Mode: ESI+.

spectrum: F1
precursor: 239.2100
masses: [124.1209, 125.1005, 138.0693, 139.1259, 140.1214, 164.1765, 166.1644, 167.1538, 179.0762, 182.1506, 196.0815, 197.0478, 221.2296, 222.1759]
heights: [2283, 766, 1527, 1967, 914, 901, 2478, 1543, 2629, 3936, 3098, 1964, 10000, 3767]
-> The ion is C14H27N2O+. This scan alone may not settle the call. Much of the strong signal is not assigned to this ion. RT = 5233 s

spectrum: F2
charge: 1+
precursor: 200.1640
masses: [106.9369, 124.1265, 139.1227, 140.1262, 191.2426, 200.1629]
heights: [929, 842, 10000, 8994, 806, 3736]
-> Best ion formula, uncertain: C11H22NO2+. RT = 5288 s

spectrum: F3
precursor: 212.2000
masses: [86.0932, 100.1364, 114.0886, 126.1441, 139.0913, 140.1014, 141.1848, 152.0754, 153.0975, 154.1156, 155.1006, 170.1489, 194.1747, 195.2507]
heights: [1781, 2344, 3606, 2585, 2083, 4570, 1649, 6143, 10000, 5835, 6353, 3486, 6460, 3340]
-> Best ion formula, uncertain: C13H26NO+. Much of the strong signal is not assigned to this ion. RT = 5128 s

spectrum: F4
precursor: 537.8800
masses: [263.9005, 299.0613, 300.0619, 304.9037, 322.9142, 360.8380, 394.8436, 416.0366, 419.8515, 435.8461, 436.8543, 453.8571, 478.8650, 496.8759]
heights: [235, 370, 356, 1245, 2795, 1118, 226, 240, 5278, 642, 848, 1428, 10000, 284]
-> Likely inorganic or metal-containing ion. RT = 5132 s

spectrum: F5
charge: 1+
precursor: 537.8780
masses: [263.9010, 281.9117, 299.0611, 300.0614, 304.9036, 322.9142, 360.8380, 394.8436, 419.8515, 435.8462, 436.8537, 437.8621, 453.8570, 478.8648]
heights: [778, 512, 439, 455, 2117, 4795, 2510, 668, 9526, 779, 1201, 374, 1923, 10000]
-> Likely inorganic or metal-containing ion. RT = 5263 s

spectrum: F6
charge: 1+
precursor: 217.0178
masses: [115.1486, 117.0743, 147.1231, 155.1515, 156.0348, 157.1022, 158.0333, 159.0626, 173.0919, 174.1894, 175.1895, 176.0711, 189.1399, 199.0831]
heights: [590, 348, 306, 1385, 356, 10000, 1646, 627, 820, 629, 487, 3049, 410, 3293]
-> Unknown. RT = 5302 s

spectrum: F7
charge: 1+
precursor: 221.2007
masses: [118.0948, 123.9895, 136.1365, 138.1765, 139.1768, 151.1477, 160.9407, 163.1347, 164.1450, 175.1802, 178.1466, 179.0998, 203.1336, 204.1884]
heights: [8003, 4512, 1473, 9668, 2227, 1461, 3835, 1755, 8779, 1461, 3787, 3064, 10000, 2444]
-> Best ion formula, uncertain: C14H25N2+. Another ion of the same compound would help confirm this. Much of the strong signal is not assigned to this ion. RT = 5229 s

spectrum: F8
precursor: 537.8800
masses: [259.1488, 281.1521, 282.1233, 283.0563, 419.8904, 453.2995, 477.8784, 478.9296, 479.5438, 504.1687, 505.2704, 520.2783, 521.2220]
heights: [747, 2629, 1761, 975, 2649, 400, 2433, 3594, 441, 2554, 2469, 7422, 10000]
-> Likely inorganic or metal-containing ion. This scan alone may not settle the call. RT = 5199 s

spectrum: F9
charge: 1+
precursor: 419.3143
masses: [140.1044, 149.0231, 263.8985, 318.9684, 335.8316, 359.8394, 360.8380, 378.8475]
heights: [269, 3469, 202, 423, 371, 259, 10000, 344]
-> Likely formula C26H42O4 ([M+H]+, ion C26H43O4+). Much of the strong signal is not assigned to this ion. RT = 5134 s

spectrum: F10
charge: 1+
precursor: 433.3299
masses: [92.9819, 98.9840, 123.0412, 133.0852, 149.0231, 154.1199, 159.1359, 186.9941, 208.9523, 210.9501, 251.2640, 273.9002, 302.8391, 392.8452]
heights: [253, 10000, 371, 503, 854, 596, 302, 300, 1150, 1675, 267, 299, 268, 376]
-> Best ion formula, uncertain: C27H45O4+. This scan alone may not settle the call. Much of the strong signal is not assigned to this ion. RT = 5291 s

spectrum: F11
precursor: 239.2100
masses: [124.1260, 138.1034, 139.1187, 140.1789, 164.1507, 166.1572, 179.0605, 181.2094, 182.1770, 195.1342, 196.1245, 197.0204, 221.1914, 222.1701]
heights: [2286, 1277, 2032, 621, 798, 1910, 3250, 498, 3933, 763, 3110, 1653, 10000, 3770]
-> The ion is C14H27N2O+. This scan alone may not settle the call. Much of the strong signal is not assigned to this ion. RT = 5298 s

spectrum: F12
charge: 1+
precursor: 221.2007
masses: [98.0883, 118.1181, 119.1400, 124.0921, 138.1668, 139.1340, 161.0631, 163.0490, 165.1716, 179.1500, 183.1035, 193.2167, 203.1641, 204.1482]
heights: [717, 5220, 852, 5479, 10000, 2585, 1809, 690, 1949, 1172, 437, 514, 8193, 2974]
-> Best ion formula, uncertain: C14H25N2+. Another ion of the same compound would help confirm this. Much of the strong signal is not assigned to this ion. RT = 5120 s

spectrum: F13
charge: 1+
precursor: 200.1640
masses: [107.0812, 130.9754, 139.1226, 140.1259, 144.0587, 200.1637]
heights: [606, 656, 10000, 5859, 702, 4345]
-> Best ion formula, uncertain: C11H22NO2+. RT = 5091 s

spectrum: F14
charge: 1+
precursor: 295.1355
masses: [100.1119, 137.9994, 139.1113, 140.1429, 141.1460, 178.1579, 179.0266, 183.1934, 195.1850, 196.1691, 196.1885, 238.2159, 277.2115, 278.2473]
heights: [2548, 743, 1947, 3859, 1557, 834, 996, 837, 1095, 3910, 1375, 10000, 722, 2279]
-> Small ions: 100.1119 C6H14N+. RT = 5191 s

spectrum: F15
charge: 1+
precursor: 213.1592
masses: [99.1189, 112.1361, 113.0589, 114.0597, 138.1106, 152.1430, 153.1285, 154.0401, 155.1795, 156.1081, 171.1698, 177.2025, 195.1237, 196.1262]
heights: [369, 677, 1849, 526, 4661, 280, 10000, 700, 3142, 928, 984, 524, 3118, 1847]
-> The ion is C11H21N2O2+. This scan alone may not settle the call. RT = 5255 s

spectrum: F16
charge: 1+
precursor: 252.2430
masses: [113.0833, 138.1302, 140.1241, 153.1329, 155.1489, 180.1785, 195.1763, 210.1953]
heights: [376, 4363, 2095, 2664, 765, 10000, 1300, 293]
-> The ion is C15H30N3+. This scan alone may not settle the call. Much of the strong signal is not assigned to this ion. RT = 5297 s

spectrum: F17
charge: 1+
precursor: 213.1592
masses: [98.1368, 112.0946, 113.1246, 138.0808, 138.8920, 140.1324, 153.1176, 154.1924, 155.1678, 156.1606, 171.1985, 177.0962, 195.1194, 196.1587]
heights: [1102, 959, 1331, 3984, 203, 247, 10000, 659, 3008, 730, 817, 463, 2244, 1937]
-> The ion is C11H21N2O2+. This scan alone may not settle the call. Much of the strong signal is not assigned to this ion. RT = 5124 s

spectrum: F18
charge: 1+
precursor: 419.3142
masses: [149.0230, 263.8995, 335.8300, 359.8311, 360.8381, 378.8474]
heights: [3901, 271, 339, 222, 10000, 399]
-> Likely formula C26H42O4 ([M+H]+, ion C26H43O4+). Much of the strong signal is not assigned to this ion. RT = 5199 s

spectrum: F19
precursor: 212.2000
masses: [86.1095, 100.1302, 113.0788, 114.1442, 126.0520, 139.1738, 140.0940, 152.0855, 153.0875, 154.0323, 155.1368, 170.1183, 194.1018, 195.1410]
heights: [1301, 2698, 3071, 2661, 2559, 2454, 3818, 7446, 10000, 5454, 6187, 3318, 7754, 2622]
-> Best ion formula, uncertain: C13H26NO+. Much of the strong signal is not assigned to this ion. RT = 5259 s

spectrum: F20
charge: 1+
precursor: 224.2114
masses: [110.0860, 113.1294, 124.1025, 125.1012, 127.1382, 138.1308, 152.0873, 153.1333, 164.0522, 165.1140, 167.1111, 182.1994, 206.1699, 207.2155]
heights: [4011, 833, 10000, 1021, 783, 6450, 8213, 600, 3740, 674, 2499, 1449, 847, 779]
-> The ion is C13H26N3+. This scan alone may not settle the call. Much of the strong signal is not assigned to this ion. RT = 5308 s

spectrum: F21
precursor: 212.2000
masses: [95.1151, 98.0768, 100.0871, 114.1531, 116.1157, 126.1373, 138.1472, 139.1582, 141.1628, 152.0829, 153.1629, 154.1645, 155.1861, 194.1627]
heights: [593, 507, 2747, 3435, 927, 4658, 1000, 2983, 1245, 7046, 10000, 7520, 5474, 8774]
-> Best ion formula, uncertain: C13H26NO+. Much of the strong signal is not assigned to this ion. RT = 5193 s

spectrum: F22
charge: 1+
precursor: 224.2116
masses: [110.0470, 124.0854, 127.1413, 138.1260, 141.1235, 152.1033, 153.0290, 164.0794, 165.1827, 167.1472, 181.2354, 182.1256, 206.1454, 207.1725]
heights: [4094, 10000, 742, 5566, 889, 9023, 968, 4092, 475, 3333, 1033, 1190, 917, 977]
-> The ion is C13H26N3+. This scan alone may not settle the call. Much of the strong signal is not assigned to this ion. RT = 5111 s

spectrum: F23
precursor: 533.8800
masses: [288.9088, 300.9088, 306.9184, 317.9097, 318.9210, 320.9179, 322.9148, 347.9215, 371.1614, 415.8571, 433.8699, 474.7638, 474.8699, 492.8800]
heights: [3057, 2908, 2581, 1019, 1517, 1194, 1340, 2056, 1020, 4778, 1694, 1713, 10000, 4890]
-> Likely inorganic or metal-containing ion. RT = 5300 s

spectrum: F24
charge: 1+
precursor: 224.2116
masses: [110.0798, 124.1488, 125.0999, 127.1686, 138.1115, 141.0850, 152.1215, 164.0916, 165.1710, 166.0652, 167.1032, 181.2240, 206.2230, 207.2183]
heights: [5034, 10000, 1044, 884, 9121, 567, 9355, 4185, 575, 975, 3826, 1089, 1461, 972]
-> The ion is C13H26N3+. This scan alone may not settle the call. Much of the strong signal is not assigned to this ion. RT = 5178 s

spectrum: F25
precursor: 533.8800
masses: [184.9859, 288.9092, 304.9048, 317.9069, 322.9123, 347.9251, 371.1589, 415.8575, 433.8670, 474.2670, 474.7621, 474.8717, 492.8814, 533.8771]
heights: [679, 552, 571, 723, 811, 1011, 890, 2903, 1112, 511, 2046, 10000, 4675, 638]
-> Likely inorganic or metal-containing ion. RT = 5158 s

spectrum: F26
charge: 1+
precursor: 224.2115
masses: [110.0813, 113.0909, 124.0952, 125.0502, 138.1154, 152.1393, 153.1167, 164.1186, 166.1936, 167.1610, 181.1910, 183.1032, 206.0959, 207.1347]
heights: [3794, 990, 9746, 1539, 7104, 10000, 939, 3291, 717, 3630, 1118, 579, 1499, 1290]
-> The ion is C13H26N3+. This scan alone may not settle the call. Much of the strong signal is not assigned to this ion. RT = 5242 s

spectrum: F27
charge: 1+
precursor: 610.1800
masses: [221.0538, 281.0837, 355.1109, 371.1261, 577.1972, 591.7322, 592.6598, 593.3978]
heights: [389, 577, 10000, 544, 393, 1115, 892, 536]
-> Likely siloxane background ion. This scan alone may not settle the call. RT = 5152 s

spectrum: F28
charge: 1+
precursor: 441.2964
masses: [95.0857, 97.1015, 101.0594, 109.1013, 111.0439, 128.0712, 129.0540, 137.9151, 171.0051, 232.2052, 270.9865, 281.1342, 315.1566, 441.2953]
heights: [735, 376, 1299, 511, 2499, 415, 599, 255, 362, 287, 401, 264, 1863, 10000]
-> [M+Na]+ of C26H42O4; a weak lead is Diisononyl phthalate, CC(C)CCCCCCOC(=O)c1ccccc1C(=O)OCCCCCCC(C)C or something close to it. RT = 5249 s.
Chance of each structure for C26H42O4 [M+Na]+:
- Diisononyl phthalate, CC(C)CCCCCCOC(=O)c1ccccc1C(=O)OCCCCCCC(C)C (31%)
- not listed (69%)

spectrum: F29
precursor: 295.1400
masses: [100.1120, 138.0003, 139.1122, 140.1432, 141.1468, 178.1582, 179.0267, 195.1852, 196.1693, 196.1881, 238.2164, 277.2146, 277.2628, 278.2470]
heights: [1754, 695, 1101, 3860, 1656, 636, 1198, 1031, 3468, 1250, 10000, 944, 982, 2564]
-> Small ions: 140.1432 C9H18N+, 100.1120 C6H14N+. RT = 5257 s

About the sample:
Species: Homo sapiens
Mass spectrometer: LTQ Orbitrap Velos
Study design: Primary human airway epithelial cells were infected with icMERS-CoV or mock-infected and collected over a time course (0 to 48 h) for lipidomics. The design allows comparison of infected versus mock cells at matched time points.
Material: primary human airway epithelial cells
Time: 0 h
Method: lipidomics, positive mode, LTQ Orbitrap Velos, HSS T3 column
Treatment: icMERS-CoV infection
Extract: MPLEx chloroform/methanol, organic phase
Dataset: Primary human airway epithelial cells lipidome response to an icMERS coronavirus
